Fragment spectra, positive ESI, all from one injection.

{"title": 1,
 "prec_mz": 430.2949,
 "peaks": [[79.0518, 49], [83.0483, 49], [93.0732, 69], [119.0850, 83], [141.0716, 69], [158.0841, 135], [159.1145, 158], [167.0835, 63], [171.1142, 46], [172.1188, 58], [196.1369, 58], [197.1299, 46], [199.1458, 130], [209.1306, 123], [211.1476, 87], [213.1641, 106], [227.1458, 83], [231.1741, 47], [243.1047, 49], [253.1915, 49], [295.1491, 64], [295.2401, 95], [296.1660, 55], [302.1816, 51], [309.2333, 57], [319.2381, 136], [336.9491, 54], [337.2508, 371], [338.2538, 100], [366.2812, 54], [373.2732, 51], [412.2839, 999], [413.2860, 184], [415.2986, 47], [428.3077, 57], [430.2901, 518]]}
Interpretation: Precursor loses H2O to 412.2839. Low-mass fragments fit 172.1188 C6H14N5O+, 119.0850 C9H11+. It comes off at 4.4 min.

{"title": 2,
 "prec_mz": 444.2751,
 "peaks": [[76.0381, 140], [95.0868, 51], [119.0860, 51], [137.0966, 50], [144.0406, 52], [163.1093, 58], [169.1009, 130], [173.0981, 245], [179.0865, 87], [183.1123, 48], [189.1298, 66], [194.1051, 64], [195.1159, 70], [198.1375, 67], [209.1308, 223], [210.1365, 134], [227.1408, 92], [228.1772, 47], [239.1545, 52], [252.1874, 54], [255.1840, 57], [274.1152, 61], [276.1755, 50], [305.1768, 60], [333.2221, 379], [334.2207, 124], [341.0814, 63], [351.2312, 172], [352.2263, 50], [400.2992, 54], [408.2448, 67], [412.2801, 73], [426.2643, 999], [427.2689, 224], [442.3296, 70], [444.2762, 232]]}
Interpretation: Precursor loses H2O to 426.2643. Low-mass fragments fit 169.1009 C13H13+. It comes off at 4.4 min.

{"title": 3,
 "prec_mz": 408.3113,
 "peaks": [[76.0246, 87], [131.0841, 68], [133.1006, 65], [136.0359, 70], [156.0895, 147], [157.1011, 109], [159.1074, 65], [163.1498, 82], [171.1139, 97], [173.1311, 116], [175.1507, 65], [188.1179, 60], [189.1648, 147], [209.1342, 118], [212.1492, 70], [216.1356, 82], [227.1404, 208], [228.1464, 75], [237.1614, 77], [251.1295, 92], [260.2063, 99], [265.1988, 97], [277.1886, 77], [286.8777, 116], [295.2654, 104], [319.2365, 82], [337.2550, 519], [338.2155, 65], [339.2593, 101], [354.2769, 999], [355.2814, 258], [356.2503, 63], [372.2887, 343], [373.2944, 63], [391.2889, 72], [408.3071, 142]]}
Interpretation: C24H42NO4+; most likely C24H41NO4 as [M+H]+. No structure assigned. It comes off at 4.4 min.

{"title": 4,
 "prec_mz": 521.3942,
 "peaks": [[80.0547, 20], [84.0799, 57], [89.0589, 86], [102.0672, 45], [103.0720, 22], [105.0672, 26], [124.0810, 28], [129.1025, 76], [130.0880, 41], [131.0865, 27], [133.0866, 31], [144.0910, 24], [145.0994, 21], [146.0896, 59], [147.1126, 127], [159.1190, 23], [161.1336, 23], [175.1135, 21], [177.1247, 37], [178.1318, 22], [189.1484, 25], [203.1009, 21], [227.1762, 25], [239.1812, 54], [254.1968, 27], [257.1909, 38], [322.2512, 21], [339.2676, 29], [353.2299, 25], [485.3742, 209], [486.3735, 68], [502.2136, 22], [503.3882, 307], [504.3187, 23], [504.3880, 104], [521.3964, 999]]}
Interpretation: Ion formula probably C30H53N2O5+. It comes off at 4.5 min.

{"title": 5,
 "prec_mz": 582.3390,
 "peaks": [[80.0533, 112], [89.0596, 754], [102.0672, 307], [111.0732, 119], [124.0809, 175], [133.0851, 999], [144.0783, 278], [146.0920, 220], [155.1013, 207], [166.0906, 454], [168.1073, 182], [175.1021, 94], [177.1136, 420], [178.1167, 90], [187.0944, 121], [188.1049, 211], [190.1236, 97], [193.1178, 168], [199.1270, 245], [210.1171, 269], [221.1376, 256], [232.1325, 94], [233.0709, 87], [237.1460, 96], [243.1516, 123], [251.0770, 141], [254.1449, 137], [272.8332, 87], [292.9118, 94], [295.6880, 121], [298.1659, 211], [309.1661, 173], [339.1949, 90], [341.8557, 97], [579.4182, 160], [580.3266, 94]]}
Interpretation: Low-mass fragments fit 146.0920 C5H12N3O2+, 89.0596 C4H9O2+. It comes off at 4.5 min.

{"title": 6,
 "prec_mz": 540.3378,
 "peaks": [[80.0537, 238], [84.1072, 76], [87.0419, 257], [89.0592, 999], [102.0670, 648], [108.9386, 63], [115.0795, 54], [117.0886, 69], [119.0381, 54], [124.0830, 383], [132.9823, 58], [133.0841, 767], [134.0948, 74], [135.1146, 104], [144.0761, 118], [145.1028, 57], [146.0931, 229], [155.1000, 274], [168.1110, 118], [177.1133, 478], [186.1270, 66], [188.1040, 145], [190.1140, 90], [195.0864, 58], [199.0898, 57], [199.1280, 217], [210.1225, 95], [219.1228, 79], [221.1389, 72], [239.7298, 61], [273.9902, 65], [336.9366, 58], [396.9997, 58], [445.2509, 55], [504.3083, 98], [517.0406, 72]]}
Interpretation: Low-mass fragments fit 144.0761 C5H10N3O2+, 89.0592 C4H9O2+. It comes off at 4.5 min.

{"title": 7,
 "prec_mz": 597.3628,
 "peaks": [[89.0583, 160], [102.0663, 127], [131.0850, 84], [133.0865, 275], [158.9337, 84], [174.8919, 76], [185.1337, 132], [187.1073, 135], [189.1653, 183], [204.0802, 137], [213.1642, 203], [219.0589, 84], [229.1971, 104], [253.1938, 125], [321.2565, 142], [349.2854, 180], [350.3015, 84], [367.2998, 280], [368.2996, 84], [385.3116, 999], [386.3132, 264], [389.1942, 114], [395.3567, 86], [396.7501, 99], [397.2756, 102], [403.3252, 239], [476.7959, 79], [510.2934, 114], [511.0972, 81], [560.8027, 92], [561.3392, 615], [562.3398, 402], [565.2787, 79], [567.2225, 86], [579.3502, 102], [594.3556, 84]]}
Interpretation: The ion is C32H53O10+. It comes off at 4.4 min.

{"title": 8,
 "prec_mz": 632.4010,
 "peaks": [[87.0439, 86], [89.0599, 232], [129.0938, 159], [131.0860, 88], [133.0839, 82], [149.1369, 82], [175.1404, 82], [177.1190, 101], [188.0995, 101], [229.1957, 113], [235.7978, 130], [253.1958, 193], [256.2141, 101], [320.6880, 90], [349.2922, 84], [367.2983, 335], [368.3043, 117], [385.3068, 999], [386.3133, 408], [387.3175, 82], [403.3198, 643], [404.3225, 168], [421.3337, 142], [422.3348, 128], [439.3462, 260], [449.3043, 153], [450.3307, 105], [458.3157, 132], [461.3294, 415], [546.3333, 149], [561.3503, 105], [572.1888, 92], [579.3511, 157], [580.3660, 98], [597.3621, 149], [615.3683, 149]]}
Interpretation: Ion formula probably C32H58NO11+. Another ion of the same compound would help confirm this. It comes off at 4.4 min.

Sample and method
Species: Homo sapiens
MS platform: maXis
Study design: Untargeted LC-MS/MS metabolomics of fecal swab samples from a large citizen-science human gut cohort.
Clinical group: unhealthy (not otherwise specified)
Extract: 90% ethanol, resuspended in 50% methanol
Material: feces
Data set: AmericanGut3K dataset
Tags: Fecal
Accession: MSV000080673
